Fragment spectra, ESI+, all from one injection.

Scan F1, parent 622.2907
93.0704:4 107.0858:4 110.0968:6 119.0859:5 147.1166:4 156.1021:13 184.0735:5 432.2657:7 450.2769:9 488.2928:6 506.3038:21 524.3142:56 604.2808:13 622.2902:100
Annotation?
Precursor loses H2O to 604.2808, H3PO4 to 524.3142. Small ions: 156.1021 C8H14NO2+, 119.0859 C9H11+, 110.0968 C7H12N+, 107.0858 C8H11+, 93.0704 C7H9+. RT 10.2 min.

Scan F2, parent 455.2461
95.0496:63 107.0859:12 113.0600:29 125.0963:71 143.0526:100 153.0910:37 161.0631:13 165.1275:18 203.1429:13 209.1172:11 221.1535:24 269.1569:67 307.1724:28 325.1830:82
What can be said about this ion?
Candidate ion formulas, none certain: C24H39O6S+ (94% of fragment height). If C24H39O6S+: fragments: 325.1830 C18H29O3S+, 307.1724 C18H27O2S+, 269.1569 C15H25O2S+, 221.1535 C14H21O2+, 209.1172 C12H17O3+, 203.1429 C14H19O+, 165.1275 C11H17O+, 161.0631 C7H13O2S+, 153.0910 C9H13O2+, 143.0526 C7H11OS+, 125.0963 C8H13O+, 113.0600 C6H9O2+, 107.0859 C8H11+, 95.0496 C6H7O+. RT 10.2 min.

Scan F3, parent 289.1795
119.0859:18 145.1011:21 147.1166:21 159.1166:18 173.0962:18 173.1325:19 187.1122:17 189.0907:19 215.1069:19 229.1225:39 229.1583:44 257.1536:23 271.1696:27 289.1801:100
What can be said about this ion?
The ion is C18H25O3+. RT 10.1 min.
Assigned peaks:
119.0859: C9H11+
145.1011: C11H13+
147.1166: C11H15+
159.1166: C12H15+
173.1325: C13H17+
187.1122: C13H15O+
189.0907: C12H13O2+
215.1069: C14H15O2+ (C4H10O lost)
229.1225: C15H17O2+ (C3H8O lost)
257.1536: C17H21O2+ (CH4O lost)
271.1696: C18H23O2+ (H2O lost)
289.1801: C18H25O3+ precursor

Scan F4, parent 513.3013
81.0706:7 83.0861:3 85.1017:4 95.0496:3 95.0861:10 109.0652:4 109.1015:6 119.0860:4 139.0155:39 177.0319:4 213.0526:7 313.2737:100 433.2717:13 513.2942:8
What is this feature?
Small ions: 109.1015 C8H13+, 95.0861 C7H11+, 81.0706 C6H9+. RT 10.2 min.

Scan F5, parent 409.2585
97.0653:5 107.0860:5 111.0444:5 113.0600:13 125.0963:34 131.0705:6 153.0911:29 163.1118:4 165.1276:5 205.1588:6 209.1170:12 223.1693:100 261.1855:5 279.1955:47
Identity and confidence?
Ion C23H37O6+, likely [M+H]+ of C23H36O6; structure open. RT 10.2 min.
Assigned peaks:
97.0653: C6H9O+
107.0860: C8H11+
111.0444: C6H7O2+
113.0600: C6H9O2+
125.0963: C8H13O+
131.0705: C6H11O3+
153.0911: C9H13O2+
163.1118: C11H15O+
165.1276: C11H17O+
205.1588: C14H21O+
209.1170: C12H17O3+
223.1693: C14H23O2+
261.1855: C17H25O2+
279.1955: C17H27O3+

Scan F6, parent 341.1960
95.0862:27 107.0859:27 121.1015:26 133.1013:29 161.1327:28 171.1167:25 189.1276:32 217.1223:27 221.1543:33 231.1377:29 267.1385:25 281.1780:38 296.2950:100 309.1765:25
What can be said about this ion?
Best ion formula, uncertain: C18H29O6+. RT 10.2 min.
Assigned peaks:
95.0862: C7H11+
107.0859: C8H11+
121.1015: C9H13+
133.1013: C10H13+
161.1327: C12H17+
171.1167: C13H15+
189.1276: C13H17O+
221.1543: C14H21O2+
231.1377: C15H19O2+

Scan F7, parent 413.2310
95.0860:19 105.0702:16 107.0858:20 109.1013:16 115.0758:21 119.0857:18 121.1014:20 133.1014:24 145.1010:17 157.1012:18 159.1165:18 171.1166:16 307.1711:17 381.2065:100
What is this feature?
Best ion formula, uncertain: C25H33O5+. Another ion of the same compound would help confirm this. RT 10.2 min.
Assigned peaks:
95.0860: C7H11+
105.0702: C8H9+
107.0858: C8H11+
109.1013: C8H13+
115.0758: C6H11O2+
119.0857: C9H11+
121.1014: C9H13+
133.1014: C10H13+
145.1010: C11H13+
157.1012: C12H13+
159.1165: C12H15+
171.1166: C13H15+
307.1711: C21H23O2+
381.2065: C24H29O4+ (CH4O lost)

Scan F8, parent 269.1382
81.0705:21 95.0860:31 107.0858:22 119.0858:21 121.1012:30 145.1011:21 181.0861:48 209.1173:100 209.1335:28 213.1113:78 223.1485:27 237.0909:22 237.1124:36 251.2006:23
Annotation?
Ion C14H21O5+, likely [M+H]+ of C14H20O5; structure open. RT 10.1 min.
Assigned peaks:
81.0705: C6H9+
95.0860: C7H11+
107.0858: C8H11+
119.0858: C9H11+
121.1012: C9H13+
145.1011: C11H13+
181.0861: C10H13O3+ (C4H8O2 lost)
209.1173: C12H17O3+ (C2H4O2 lost)
237.1124: C13H17O4+ (CH4O lost)

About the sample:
Source given for the study: environmental samples
Instrument: Q Exactive
Preparation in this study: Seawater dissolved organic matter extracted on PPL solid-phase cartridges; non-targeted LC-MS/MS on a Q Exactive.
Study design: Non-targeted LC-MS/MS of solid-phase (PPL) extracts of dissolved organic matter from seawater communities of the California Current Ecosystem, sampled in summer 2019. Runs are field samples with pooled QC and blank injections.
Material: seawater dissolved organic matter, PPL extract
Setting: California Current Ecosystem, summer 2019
Extract: PPL solid-phase extraction
Project: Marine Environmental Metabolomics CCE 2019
